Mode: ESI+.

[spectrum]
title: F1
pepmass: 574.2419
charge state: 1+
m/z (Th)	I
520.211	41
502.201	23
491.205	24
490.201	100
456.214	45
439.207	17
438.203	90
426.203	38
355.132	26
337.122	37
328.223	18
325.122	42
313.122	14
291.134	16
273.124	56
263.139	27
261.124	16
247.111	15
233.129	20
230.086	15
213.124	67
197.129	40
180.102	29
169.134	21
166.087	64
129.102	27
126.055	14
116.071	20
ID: Losses from the precursor: 3 H2O to 520.211. Fragments with one fitting formula: 169.134 C9H17N2O+, 166.087 C9H12NO2+, 126.055 C6H8NO2+, 116.071 C5H10NO2+. Eluted at 2.3 min.

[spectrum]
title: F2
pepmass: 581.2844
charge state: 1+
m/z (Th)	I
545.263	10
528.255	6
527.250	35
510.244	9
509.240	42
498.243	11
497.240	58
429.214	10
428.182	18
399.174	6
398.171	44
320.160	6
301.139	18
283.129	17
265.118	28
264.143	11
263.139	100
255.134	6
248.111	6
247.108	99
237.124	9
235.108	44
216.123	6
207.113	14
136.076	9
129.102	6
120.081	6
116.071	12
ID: Losses from the precursor: 2 H2O to 545.263. Fragments with one fitting formula: 136.076 C8H10NO+, 116.071 C5H10NO2+. Eluted at 2.7 min.

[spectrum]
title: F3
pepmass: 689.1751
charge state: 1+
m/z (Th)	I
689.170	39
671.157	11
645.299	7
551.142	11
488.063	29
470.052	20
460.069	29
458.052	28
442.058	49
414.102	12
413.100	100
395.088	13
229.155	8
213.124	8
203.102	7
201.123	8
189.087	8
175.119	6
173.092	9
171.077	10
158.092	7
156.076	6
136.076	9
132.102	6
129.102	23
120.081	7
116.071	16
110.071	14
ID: Fragments with one fitting formula: 173.092 C7H13N2O3+, 171.077 C7H11N2O3+, 158.092 C6H12N3O2+, 156.076 C6H10N3O2+, 136.076 C8H10NO+, 132.102 C6H14NO2+, 116.071 C5H10NO2+, 110.071 C5H8N3+. Eluted at 2.3 min.

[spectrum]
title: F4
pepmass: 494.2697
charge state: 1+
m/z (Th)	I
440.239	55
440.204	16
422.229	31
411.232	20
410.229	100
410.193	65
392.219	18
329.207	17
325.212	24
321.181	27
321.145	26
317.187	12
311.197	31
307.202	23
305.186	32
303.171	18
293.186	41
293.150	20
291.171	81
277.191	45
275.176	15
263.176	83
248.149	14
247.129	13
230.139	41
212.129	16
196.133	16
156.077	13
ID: Losses from the precursor: 3 H2O to 440.239. Fragments with one fitting formula: 156.077 C6H10N3O2+. Eluted at 0.8 min.

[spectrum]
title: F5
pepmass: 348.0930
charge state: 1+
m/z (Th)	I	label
330.119	7
325.996	5
303.091	7
302.087	82	C12H16NO8+ loss of CH2O2
285.080	10
284.077	100	C12H14NO7+ loss of CH2O2 + H2O
274.092	15	C11H16NO7+ loss of C2H2O3
266.066	51	C12H12NO6+ loss of CH6O4
257.086	6
256.082	59	C11H14NO6+ loss of C2H4O4
251.996	7
240.087	14	C11H14NO5+
238.071	43	C11H12NO5+
228.087	35	C10H14NO5+
224.056	6	C10H10NO5+
217.082	7
212.092	12	C10H14NO4+
210.076	15	C10H12NO4+
196.061	11	C9H10NO4+
194.081	19	C10H12NO3+
190.071	6	C7H12NO5+
189.087	10
188.071	6	C11H10NO2+
174.040	59	C6H8NO5+
171.077	7
170.045	16	C7H8NO4+
166.087	8	C9H12NO2+
116.071	9	C5H10NO2+
ID: Ion C13H18NO10+, likely [M+H]+ of C13H17NO10; structure open. Confidence 0.82. Eluted at 1.1 min.

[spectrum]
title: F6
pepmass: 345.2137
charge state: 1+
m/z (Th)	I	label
345.210	6	precursor
326.171	5
299.208	7	C14H27N4O3+ loss of CH2O2
299.106	17
246.145	57	C10H20N3O4+ loss of C5H9NO
229.119	5	C10H17N2O4+
228.134	11	C10H18N3O3+
214.119	38	C9H16N3O3+
201.124	35	C9H17N2O3+
200.140	5	C9H18N3O2+
199.108	5	C9H15N2O3+
197.129	16	C10H17N2O2+
189.124	100	C8H17N2O3+
186.124	8	C8H16N3O2+
185.092	10	C8H13N2O3+
171.113	10	C8H15N2O2+
169.134	12	C9H17N2O+
157.097	53	C7H13N2O2+
143.118	33	C7H15N2O+
136.076	15	C8H10NO+
132.102	73	C6H14NO2+
129.102	20
120.081	8
120.066	21
117.074	6
116.071	53	C5H10NO2+
110.071	7	C5H8N3+
102.055	9	C4H8NO2+
ID: Ion C15H29N4O5+, likely [M+H]+ of C15H28N4O5; structure open. Confidence 0.78. Eluted at 1.8 min.

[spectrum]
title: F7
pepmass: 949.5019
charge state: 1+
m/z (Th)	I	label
949.499	100	precursor
852.449	4
837.417	6
836.414	24	C37H58N9O13+
834.435	6	C38H60N9O12+
724.370	8
723.368	41	C32H51N8O11+
666.345	18
551.320	9
551.282	4
523.323	13
494.298	25
466.304	14
456.209	37
438.235	13
400.191	12
399.188	100
381.214	13
353.219	10
341.146	8
286.140	21	C12H20N3O5+
211.144	4	C11H19N2O2+
183.149	8	C10H19N2O+
173.093	5	C7H13N2O3+
171.076	7	C7H11N2O3+
155.082	4	C7H11N2O2+
129.102	5
116.071	6	C5H10NO2+
ID: Tentative composition C43H69N10O14+. Confidence 0.53. Eluted at 2.5 min.

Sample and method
Sample origin: Actinobacteria bacterium OK074
MS platform: Q Exactive
Preparation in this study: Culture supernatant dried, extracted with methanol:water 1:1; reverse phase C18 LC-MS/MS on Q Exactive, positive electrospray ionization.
Medium: R2A
Material: culture supernatant
Strain: Actinobacteria bacterium OK074
Extract: methanol-water (1:1)
Method: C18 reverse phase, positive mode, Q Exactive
Study: Populus trees 153 microbial isolates
